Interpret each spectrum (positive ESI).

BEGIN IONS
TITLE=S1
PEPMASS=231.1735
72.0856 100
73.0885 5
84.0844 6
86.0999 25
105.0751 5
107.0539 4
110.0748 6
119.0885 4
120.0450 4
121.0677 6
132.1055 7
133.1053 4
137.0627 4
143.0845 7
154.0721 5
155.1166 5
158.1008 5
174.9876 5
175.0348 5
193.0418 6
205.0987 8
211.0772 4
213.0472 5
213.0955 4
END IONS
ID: Best ion formula, uncertain: C11H23N2O3+. This spectrum alone may not be enough to confirm it. Much of the strong signal is not assigned to this ion. Eluted at 199 s.

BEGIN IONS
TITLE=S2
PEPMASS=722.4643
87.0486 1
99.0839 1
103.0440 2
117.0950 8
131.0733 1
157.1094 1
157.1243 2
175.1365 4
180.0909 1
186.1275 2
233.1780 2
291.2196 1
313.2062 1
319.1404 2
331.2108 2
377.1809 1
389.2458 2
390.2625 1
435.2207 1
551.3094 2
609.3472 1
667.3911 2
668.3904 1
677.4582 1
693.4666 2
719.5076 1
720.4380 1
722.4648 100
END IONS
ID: No confident formula. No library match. Eluted at 474 s.

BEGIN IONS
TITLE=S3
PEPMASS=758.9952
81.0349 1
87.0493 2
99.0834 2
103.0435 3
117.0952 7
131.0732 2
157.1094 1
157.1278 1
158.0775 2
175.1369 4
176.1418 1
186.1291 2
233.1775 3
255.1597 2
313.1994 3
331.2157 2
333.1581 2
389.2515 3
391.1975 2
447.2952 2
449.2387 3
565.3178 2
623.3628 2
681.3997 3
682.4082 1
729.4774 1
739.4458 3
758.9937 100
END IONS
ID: No confident formula. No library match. Eluted at 497 s.

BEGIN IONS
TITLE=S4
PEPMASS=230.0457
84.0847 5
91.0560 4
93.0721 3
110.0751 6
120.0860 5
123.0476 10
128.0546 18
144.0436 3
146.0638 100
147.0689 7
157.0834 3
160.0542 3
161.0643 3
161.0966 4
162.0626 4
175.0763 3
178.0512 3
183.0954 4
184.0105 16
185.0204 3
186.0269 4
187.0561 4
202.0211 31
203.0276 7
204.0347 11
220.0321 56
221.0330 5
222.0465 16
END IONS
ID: Best ion formula, uncertain: C7H13NNaO4S+. This ion alone may not settle the call. Much of the strong signal is not assigned to this ion. Eluted at 187 s.

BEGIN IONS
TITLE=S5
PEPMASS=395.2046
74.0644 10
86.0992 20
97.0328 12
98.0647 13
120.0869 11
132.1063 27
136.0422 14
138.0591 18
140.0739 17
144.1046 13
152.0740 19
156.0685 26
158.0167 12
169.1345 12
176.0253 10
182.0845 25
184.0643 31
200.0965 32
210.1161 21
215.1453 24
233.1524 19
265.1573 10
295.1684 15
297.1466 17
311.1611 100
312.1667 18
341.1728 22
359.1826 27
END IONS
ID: Likely formula C16H30N2O9 ([M+H]+, ion C16H31N2O9+). Class: Carboxylic acids and derivatives. Confidence 0.84. Eluted at 99 s.
Assigned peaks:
  169.1345 C9H17N2O+
  215.1453 C15H19O+
  233.1524 C10H21N2O4+
  265.1573 C14H21N2O3+
  295.1684 C15H23N2O4+
  297.1466 C14H21N2O5+ loss of C2H10O4
  311.1611 C15H23N2O5+ loss of CH8O4
  341.1728 C16H25N2O6+ loss of 3 H2O
  359.1826 C16H27N2O7+ loss of 2 H2O

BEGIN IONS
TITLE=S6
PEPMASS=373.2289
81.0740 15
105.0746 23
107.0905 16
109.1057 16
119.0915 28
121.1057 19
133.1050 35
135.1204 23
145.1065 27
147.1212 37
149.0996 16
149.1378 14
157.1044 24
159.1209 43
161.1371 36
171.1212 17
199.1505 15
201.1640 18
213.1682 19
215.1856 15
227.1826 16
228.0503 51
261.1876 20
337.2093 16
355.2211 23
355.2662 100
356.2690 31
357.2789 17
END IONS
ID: Losses from the precursor: H2O to 355.2211, 2 H2O to 337.2093. No confident formula. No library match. Eluted at 339 s.

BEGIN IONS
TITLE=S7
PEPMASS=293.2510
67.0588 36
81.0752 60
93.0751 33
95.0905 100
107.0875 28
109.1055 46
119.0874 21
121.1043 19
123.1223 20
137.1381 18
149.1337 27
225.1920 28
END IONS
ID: Composition C19H33O2+; not identified further. A better scan would help confirm this. Much of the strong signal is not assigned to this ion. Eluted at 446 s.

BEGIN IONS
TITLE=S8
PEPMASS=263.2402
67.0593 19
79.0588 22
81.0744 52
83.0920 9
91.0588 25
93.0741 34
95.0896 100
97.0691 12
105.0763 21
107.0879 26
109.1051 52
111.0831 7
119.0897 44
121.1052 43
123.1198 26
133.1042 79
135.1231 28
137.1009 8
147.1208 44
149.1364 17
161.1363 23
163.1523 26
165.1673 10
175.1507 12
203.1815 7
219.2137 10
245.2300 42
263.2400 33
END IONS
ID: Best ion formula, uncertain: C18H31O+. A better scan would help confirm this. Much of the strong signal is not assigned to this ion. Eluted at 411 s.

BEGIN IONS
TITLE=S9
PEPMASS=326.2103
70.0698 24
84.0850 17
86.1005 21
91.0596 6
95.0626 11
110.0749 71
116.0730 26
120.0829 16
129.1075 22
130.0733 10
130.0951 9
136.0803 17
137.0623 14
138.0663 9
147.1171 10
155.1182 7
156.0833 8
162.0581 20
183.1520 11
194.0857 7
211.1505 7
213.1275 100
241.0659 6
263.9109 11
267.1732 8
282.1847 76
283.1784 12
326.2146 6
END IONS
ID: Likely formula C16H27N3O4 ([M+H]+, ion C16H28N3O4+). Much of the strong signal is not assigned to this ion. Eluted at 152 s.

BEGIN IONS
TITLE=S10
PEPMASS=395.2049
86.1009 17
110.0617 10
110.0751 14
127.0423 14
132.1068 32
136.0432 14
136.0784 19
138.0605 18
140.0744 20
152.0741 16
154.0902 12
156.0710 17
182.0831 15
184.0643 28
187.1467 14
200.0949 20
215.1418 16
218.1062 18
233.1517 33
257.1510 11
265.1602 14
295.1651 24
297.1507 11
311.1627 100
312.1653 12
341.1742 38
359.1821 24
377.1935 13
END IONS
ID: Likely formula C16H30N2O9 ([M+H]+, ion C16H31N2O9+). Class: Carboxylic acids and derivatives. Confidence 0.85. Eluted at 61 s.
Assigned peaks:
  110.0617 C6H8NO+
  182.0831 C9H12NO3+
  187.1467 C9H19N2O2+
  215.1418 C10H19N2O3+
  233.1517 C10H21N2O4+
  257.1510 C12H21N2O4+
  295.1651 C15H23N2O4+
  311.1627 C15H23N2O5+ loss of CH8O4
  341.1742 C16H25N2O6+ loss of 3 H2O
  359.1821 C16H27N2O7+ loss of 2 H2O
  377.1935 C16H29N2O8+ loss of H2O

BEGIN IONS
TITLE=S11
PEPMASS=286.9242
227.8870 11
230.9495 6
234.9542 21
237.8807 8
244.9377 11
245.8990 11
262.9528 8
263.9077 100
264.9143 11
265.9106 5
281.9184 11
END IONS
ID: Reads as inorganic or metal-containing ion. Confidence 0.80. Eluted at 13 s.

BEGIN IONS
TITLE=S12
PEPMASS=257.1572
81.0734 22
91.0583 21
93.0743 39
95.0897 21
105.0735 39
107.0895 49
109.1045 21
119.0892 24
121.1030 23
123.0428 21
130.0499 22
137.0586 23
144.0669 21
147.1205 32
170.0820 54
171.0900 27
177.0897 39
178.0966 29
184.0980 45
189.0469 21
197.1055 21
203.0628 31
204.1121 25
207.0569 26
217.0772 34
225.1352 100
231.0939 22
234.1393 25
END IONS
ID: No confident formula. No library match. Eluted at 376 s.

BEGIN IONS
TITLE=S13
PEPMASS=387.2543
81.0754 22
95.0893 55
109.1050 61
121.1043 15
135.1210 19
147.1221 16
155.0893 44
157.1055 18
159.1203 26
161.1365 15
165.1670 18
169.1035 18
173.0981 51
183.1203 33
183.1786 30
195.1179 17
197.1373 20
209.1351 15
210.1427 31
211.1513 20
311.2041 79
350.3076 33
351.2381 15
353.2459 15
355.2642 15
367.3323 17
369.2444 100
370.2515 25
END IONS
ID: Composition C24H35O4+; not identified further. Much of the strong signal is not assigned to this ion. Eluted at 332 s.

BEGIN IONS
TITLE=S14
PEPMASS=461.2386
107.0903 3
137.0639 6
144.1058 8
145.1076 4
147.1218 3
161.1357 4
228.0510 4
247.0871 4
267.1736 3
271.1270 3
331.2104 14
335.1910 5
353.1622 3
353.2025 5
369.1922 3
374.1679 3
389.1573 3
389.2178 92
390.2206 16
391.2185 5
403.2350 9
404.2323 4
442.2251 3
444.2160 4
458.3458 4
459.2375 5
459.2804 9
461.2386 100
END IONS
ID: Best ion formula, uncertain: C20H38NaO10+. Confidence 0.64. Eluted at 279 s.
Assigned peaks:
  331.2104 C15H32NaO6+
  461.2386 precursor
Structure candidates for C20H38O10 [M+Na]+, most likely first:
  C=CCOCCOCCOCCOCCOCCOCCOCCOCCC(=O)O: 0.47
  other: 0.53

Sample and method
Organism or sample type: Mus musculus
Instrument: impact
Extract: 50% methanol
Health: Chagas disease (infected)
Treatment: Trypanosoma cruzi infection (CL+Luc)
Method: LC-MS C18 positive ESI, maXis Impact
Latitude and longitude as deposited: 32.84 N, 117.26 W
Infection phase: post
Time: day 17 post-infection
Material: feces
Repository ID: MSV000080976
